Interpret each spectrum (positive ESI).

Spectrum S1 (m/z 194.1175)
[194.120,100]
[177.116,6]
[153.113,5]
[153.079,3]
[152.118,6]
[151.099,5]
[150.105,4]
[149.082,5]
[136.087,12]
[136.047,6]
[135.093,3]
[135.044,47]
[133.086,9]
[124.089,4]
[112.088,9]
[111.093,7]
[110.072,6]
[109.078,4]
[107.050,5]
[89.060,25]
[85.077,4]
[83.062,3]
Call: Neutral losses: C3H9N to 135.044. Small ions: 153.113 C7H13N4+, 152.118 C8H14N3+, 136.087 C7H10N3+, 107.050 C7H7O+, 89.060 C4H9O2+. Retention 432 s.

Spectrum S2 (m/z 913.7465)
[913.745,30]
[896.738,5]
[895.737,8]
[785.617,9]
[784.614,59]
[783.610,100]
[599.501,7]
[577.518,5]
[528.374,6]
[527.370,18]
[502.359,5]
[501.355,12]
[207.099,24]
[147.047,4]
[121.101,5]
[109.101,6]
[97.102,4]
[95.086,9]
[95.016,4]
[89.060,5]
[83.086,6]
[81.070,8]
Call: Best ion formula, uncertain: C55H102NaO8+. Retention 433 s.
Peak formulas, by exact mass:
  81.070 = C6H9+
  83.086 = C6H11+
  95.086 = C7H11+
  109.101 = C8H13+
  121.101 = C9H13+
  207.099 = C10H16NaO3+
  501.355 = C29H50NaO5+
  527.370 = C31H52NaO5+
  783.610 = C47H84NaO7+ (C8H18O lost)
  895.737 = C55H100NaO7+ (H2O lost)
  913.745 = precursor

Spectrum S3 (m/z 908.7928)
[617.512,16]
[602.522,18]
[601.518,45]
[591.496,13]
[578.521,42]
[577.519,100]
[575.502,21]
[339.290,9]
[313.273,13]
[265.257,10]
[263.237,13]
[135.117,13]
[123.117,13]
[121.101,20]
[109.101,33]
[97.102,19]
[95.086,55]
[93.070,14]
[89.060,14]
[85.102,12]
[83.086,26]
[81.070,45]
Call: Best ion formula, uncertain: C55H106NO8+. Retention 431 s.
Peak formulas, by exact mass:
  81.070 = C6H9+
  83.086 = C6H11+
  85.102 = C6H13+
  93.070 = C7H9+
  95.086 = C7H11+
  97.102 = C7H13+
  109.101 = C8H13+
  121.101 = C9H13+
  123.117 = C9H15+
  135.117 = C10H15+
  263.237 = C18H31O+
  313.273 = C19H37O3+
  339.290 = C21H39O3+
  575.502 = C37H67O4+
  577.519 = C37H69O4+

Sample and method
Listed for the study as a whole: Homo sapiens, environmental samples
Mass spectrometer: Orbitrap (Q-Exactive)
Preparation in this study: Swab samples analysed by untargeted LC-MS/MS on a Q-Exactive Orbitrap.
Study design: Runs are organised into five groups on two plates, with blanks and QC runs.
Material: swab
